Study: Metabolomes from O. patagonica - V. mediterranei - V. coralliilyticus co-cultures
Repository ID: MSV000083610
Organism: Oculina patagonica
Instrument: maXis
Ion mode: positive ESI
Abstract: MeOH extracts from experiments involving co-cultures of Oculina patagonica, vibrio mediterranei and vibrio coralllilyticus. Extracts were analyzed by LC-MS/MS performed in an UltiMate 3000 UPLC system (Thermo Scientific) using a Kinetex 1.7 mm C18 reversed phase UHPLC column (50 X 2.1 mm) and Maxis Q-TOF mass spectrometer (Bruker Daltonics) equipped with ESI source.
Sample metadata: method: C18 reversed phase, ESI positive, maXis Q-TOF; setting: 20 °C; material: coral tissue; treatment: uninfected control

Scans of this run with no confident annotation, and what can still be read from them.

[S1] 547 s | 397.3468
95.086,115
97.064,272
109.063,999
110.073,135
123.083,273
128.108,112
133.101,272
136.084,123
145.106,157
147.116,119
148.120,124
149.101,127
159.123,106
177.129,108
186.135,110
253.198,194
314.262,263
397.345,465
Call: Ion formula probably C28H45O+. Much of the strong signal is not assigned to this ion.

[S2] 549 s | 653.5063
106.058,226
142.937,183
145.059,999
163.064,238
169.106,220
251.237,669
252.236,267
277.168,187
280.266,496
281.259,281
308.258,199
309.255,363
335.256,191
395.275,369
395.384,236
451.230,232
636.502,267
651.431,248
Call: Ion formula probably C37H69N2O7+. This scan alone may not settle the call.

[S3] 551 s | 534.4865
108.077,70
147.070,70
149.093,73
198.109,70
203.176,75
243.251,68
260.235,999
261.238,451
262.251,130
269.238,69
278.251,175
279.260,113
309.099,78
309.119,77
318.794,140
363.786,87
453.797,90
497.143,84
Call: Ion formula probably C34H64NO3+.
